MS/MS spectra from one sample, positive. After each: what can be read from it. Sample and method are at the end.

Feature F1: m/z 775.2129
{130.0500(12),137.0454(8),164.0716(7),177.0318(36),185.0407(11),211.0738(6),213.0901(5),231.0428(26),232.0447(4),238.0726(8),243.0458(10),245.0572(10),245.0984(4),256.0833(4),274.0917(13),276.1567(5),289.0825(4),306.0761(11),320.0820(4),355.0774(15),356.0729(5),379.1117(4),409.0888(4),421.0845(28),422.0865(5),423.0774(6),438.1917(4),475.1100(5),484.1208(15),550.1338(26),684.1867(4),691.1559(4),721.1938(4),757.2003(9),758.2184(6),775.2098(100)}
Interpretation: Mass differences fit H2O to 757.2003. Fragments with one fitting formula: 130.0500 C5H8NO3+. tR 37 s.

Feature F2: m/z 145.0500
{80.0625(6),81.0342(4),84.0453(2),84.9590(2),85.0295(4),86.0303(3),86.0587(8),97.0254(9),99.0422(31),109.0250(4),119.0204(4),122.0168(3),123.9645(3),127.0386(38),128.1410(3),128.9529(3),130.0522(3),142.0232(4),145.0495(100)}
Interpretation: Composition C6H9O4+; not identified further. A better scan would help confirm this. tR 25 s.

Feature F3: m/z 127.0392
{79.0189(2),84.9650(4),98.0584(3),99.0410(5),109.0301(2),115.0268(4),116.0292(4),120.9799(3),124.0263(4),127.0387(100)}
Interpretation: Composition C6H7O3+; not identified further. tR 49 s.

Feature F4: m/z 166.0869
{84.9607(7),95.0172(3),106.0072(2),119.0486(8) (C8H7O+ (CH5NO lost)),120.0525(3),120.0807(100) (C8H10N+ (CH2O2 lost)),121.0840(6),123.0435(13) (C7H7O2+ (C2H5N lost)),123.1004(3),125.9847(6),131.0506(5) (C9H7O+ (H2O + NH3 lost)),137.9620(3),144.0015(2),146.0107(2),147.0417(10),149.0596(4),151.0408(3),166.0864(79) (precursor)}
Interpretation: Ion C9H12NO2+, likely [M+H]+ of C9H11NO2; structure open. A better scan would help confirm this. (p = 0.78). tR 31 s.
Ranked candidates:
- 0.11 Cinnamic acid, O=C(O)C=Cc1ccccc1 as [M+NH4]+
- 0.05 Phenylalanine, NC(Cc1ccccc1)C(=O)O as [M+H]+
- 0.84 not listed

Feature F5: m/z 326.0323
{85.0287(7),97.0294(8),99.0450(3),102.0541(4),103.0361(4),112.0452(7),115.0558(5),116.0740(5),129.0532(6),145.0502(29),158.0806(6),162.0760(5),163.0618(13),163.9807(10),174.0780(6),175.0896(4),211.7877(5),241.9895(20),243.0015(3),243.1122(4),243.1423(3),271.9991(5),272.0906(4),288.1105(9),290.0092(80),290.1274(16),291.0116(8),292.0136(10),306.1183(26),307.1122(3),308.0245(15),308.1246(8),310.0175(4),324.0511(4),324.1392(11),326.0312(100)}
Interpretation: Mass differences fit C6H10O5 to 163.9807. Fragments with one fitting formula: 115.0558 C9H7+, 97.0294 C5H5O2+, 85.0287 C4H5O2+. tR 17 s.

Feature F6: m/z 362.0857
{97.0284(11) (C5H5O2+),113.0319(3),132.1031(8) (C6H14NO2+),136.0617(100),137.0641(9),145.0523(4),145.1241(2),160.0458(5),163.0728(4),165.0217(3),166.0908(3),174.0174(2),190.9633(2),198.0749(17),203.0891(2),209.0256(3),229.0396(5) (C8H10N2O4P+),237.1553(2),238.0618(2),250.0889(2),259.8898(2),261.0144(2),264.0167(4),270.0884(3),300.0021(3),303.0244(2),325.9407(4),327.0985(2),339.1936(3),342.0811(3),342.1599(5),344.1201(3),360.1255(4),360.1671(4),360.1992(3),362.0835(41) (precursor)}
Interpretation: Ion C11H17N5O7P+, likely [M+H]+ of C11H16N5O7P; structure open. A better scan would help confirm this. (p = 0.73). tR 35 s.
Ranked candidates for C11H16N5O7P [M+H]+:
- 0.30 COP(=O)(O)OCC1OC(n2cnc3c(N)ncnc32)C(O)C1O
- 0.70 not listed

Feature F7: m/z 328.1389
{86.0965(7) (C5H12N+),120.0821(13) (C8H10N+),123.0565(9),127.0268(7),132.0783(34),136.0736(6),137.0405(8),143.0600(16),144.0642(13),145.0633(6),148.0731(8),159.0953(6),166.0873(30) (C9H12NO2+),174.0927(16) (C11H12NO+),176.0458(7),193.9536(8),194.0814(7) (C10H12NO3+),198.0886(11),204.9937(10),216.1022(10) (C13H14NO2+),222.9986(9),239.0848(7),256.0579(11),264.1273(40),265.1258(8),270.8909(10),292.1155(32),293.1301(8),303.9655(7),308.1002(11),310.0375(7),310.1277(100) (C15H20NO6+ (H2O lost)),311.0668(8),311.1290(41),326.1211(25),326.1707(8)}
Interpretation: Ion C15H22NO7+, likely [M+H]+ of C15H21NO7; structure open. (p = 0.72). tR 29 s.

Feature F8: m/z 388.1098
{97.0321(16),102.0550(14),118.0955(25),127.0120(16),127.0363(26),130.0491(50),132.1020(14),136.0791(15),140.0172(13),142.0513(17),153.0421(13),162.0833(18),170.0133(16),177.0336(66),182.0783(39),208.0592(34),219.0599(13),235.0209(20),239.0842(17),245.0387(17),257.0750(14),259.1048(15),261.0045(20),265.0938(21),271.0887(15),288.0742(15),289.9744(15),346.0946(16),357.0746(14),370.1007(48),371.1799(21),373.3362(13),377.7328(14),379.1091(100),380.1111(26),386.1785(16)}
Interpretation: Mass differences fit H2O to 370.1007. Fragments with one fitting formula: 102.0550 C4H8NO2+. tR 31 s.

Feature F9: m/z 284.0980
{85.0318(6),131.0457(10) (C4H7N2O3+),133.0421(7),135.0369(6),136.0612(10),140.0677(8),141.1073(11),148.0745(7),152.0556(100) (C4H10NO5+),153.0100(9),153.0409(50) (C5H5N4O2+),154.0578(9),170.9727(8),171.0143(5) (C4H3N4O4+),172.0508(5) (C9H6N3O+),176.0989(10),187.0310(6),191.1568(8),193.0681(8),196.1801(5),209.0395(8),216.9778(5),218.0947(7),219.2136(7),221.9791(5),234.9834(7),235.9908(6),239.0154(7),239.9729(8),242.0162(7),259.0009(6),259.9862(8),265.0984(9),267.1465(7),270.1471(5),282.1422(9)}
Interpretation: Best ion formula, uncertain: C10H14N5O5+. (p = 0.68). tR 37 s.
Ranked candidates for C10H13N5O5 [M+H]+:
- 0.19 Guanosine, Nc1nc2c(ncn2C2OC(CO)C(O)C2O)c(=O)[nH]1
- 0.03 Crotonoside, Nc1nc(O)nc2c1ncn2C1OC(CO)C(O)C1O
- 0.78 not listed

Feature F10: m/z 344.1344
{121.0626(3),123.0428(11),126.0552(3),133.0649(3),136.0747(6),137.0815(3),143.0582(5),144.0667(2),145.0647(4),147.0449(5) (C9H7O2+),148.0443(3),148.0756(10) (C9H10NO+),156.0623(3),160.0721(6),161.0670(3),163.0708(4),165.0551(12) (C9H9O3+),166.0856(2),172.0714(3),182.0835(8),194.0791(8),202.0703(4),214.0880(6) (C13H12NO2+),214.2238(2),224.0948(3),262.1076(5) (C14H16NO4+ (CH6O4 lost)),280.1187(38) (C14H18NO5+ (CH2O2 + H2O lost)),281.1220(4),298.1325(6),308.1149(25) (C15H18NO6+ (2 H2O lost)),326.1243(100) (C15H20NO7+ (H2O lost)),327.1277(11),342.1526(4),344.1334(25) (precursor)}
Interpretation: [M+H]+ of C15H21NO8; probably N-Fructosyl tyrosine, O=C(O)C(Cc1ccc(O)cc1)NCC1(O)OC(CO)C(O)C1O or a near isomer. (p = 0.79). tR 33 s.
Ranked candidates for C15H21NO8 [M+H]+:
- 0.18 N-(1-deoxy-fructopyranos-1-yl)-tyrosine betaine, O=C(O)C(Cc1ccc(O)cc1)NCC1(O)OCC(O)C(O)C1O
- 0.17 N-Fructosyl tyrosine, O=C(O)C(Cc1ccc(O)cc1)NCC1(O)OC(CO)C(O)C1O
- 0.03 O=C(O)C(Cc1ccc(O)cc1)NCC(=O)C(O)C(O)C(O)CO
- 0.62 not listed

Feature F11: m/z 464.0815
{81.0318(6),120.0801(9) (C8H10N+),121.0851(6),133.0486(5),136.0647(17),137.0472(7),148.0590(7),149.0433(6),162.0759(27) (C6H12NO4+),163.0788(5),166.0875(18) (C9H12NO2+),189.0635(6),192.0554(5),197.0432(5),200.0069(5),206.0705(15),218.0692(5),234.0687(15),252.0714(100),253.0798(14),274.0889(5),277.0923(6),280.0773(5) (C8H14N3O8+),285.1124(5) (C11H18N4O3P+),288.0024(6) (C8H7N3O7P+),300.1454(6),301.0735(5),305.1512(6),324.1433(6),347.3297(5),381.1596(5),418.0510(6),448.1917(5),460.2059(5),461.1968(5),464.0838(69) (precursor)}
Interpretation: Composition C14H19N5O11P+; not identified further. (p = 0.94). tR 52 s.

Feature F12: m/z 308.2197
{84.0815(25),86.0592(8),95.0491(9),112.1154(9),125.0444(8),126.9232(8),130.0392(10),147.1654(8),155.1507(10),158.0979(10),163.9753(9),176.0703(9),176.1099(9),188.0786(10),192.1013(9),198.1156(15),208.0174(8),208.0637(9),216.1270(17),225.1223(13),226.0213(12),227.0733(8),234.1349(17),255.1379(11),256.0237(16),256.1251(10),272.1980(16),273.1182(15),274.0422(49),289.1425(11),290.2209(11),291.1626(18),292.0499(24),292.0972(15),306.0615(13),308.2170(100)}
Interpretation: Best ion formula, uncertain: C13H30N3O5+. This spectrum alone may not be enough to confirm it. Much of the strong signal is not assigned to this ion. tR 16 s.

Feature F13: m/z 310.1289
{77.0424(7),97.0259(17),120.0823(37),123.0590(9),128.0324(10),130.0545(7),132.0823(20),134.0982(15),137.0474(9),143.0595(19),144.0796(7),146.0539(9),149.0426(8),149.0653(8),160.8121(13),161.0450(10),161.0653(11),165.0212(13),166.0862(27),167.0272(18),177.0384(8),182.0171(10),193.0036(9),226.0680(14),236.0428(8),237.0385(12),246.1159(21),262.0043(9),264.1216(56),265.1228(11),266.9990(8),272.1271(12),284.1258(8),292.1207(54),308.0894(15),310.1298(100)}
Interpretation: Ion C15H20NO6+, likely [M+H]+ of C15H19NO6; structure open. tR 42 s.

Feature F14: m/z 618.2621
{85.0278(4),127.0400(8) (C6H7O3+),132.1032(6) (C6H14NO2+),144.1025(6) (C7H14NO2+),145.0477(6),170.0237(3),210.1132(8) (C11H16NO3+),230.1395(24) (C11H20NO4+),231.1418(6),232.9196(3),243.9396(3),248.1520(7),258.1356(23) (C12H20NO5+),259.1416(5),267.9458(3),276.0855(4) (C14H14NO5+),276.1452(100) (C12H22NO6+),277.1464(9),285.9534(3),289.9217(3),294.1549(4),328.1412(3),329.9612(3),386.3397(3),393.9687(3),420.1953(5),438.1979(15) (C18H32NO11+),439.2049(5),475.9890(4),477.9886(6),540.0093(10),558.0198(6),600.2479(59) (C24H42NO16+ (H2O lost)),601.2530(9),602.2525(3),618.2584(37) (precursor)}
Interpretation: Ion C24H44NO17+, likely [M+H]+ of C24H43NO17; structure open. (p = 0.85). tR 45 s.

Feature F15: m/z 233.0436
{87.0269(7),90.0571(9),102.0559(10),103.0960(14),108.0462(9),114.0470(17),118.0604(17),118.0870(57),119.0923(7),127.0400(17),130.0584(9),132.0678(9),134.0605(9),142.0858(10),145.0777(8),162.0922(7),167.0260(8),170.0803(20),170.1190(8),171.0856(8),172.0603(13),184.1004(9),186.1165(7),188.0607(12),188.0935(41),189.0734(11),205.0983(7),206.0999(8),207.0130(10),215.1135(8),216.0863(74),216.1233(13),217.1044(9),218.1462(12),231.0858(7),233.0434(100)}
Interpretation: Fragments with one fitting formula: 102.0559 C4H8NO2+. tR 18 s.

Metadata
Sample origin: Mus musculus
Mass spectrometer: Bruker impact HD (Q-TOF)
Preparation in this study: Untargeted LC-MS/MS on a Bruker impact HD Q-TOF of extracts from maternal and fetal tissues, serum, urine, feces and cecal content.
Material: maternal liver
Time: embryonic day 17.5
Study: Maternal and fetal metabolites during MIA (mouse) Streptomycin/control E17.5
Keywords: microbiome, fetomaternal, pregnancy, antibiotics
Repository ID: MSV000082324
